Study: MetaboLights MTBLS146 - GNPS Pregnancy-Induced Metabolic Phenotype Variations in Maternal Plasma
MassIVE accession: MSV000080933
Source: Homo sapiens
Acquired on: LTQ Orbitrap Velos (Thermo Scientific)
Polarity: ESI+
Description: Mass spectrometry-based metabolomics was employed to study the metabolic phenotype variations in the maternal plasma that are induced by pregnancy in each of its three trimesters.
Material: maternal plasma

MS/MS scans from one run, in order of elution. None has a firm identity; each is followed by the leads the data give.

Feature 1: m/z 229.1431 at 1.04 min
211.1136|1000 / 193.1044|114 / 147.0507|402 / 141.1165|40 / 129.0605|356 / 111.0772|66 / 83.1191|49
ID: Best ion formula, uncertain: C12H21O4+. This scan alone may not settle the call. Some main peaks are unassigned, so the spectrum may be mixed.

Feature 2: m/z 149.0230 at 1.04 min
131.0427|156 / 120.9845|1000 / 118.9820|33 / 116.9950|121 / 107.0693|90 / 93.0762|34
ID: Best ion formula, uncertain: C8H5O3+. This scan alone may not settle the call. Some main peaks are unassigned, so the spectrum may be mixed.

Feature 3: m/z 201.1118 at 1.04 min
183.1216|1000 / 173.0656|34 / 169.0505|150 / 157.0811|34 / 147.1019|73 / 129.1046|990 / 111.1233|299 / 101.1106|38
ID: Best ion formula, uncertain: C10H17O4+. This scan alone may not settle the call. Some main peaks are unassigned, so the spectrum may be mixed.

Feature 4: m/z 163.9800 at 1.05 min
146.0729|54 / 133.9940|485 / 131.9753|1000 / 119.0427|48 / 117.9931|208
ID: Reads as inorganic or metal-containing ion. This scan alone may not settle the call. Estimated probability 0.78.

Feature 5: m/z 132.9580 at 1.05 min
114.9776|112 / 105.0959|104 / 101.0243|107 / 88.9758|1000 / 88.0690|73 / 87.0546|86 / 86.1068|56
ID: Reads as inorganic or metal-containing ion. This scan alone may not settle the call. Estimated probability 0.70.

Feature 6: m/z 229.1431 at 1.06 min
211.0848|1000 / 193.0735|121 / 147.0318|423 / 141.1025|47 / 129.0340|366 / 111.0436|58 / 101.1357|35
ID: Best ion formula, uncertain: C12H21O4+. This scan alone may not settle the call. Some main peaks are unassigned, so the spectrum may be mixed.

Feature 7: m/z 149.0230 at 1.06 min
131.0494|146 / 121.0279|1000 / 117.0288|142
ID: Best ion formula, uncertain: C8H5O3+. Estimated probability 0.62.
Assigned peaks: 121.0279: C7H5O2+ loss of CO

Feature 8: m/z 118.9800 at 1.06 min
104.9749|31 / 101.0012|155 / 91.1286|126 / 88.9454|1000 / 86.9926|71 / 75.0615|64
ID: Reads as inorganic or metal-containing ion. This scan alone may not settle the call. Estimated probability 0.78.

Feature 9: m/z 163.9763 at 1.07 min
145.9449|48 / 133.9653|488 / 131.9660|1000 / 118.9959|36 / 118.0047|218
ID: Reads as inorganic or metal-containing ion. This scan alone may not settle the call. Estimated probability 0.75.

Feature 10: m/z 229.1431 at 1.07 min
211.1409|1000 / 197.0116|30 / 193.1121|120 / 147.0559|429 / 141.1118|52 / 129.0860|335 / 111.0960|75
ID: Best ion formula, uncertain: C12H21O4+. This scan alone may not settle the call. Some main peaks are unassigned, so the spectrum may be mixed.

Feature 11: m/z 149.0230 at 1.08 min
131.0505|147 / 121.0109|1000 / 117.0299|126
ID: Best ion formula, uncertain: C8H5O3+. This scan alone may not settle the call. Some main peaks are unassigned, so the spectrum may be mixed.

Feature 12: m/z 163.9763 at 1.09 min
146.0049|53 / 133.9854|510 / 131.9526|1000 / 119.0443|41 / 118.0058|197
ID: Reads as inorganic or metal-containing ion. This scan alone may not settle the call. Estimated probability 0.75.

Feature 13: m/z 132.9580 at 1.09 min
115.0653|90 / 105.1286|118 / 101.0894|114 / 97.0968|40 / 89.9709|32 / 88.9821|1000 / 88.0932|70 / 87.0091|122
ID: Reads as inorganic or metal-containing ion. This scan alone may not settle the call. Estimated probability 0.68.

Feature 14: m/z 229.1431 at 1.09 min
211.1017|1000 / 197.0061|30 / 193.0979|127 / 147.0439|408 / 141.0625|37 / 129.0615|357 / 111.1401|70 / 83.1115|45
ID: Best ion formula, uncertain: C12H21O4+. This scan alone may not settle the call. Some main peaks are unassigned, so the spectrum may be mixed.

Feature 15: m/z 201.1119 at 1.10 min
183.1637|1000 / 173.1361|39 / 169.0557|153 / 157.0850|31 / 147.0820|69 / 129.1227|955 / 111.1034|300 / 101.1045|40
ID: Best ion formula, uncertain: C10H17O4+. This scan alone may not settle the call. Some main peaks are unassigned, so the spectrum may be mixed.

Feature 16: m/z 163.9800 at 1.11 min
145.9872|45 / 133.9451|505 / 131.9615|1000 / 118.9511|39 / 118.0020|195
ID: Reads as inorganic or metal-containing ion. This scan alone may not settle the call. Estimated probability 0.78.

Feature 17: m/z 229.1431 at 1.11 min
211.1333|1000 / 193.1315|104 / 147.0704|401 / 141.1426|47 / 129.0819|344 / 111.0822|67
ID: Best ion formula, uncertain: C12H21O4+. This scan alone may not settle the call. Estimated probability 0.88.
Assigned peaks: 211.1333: C12H19O3+ loss of H2O

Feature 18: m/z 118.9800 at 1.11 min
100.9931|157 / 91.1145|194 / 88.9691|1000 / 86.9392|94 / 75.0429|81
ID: Reads as inorganic or metal-containing ion. This scan alone may not settle the call. Estimated probability 0.78.

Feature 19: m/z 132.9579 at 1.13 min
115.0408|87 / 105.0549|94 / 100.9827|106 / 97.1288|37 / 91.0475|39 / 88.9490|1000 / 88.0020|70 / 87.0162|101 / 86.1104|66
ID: Reads as inorganic or metal-containing ion. Estimated probability 0.80.
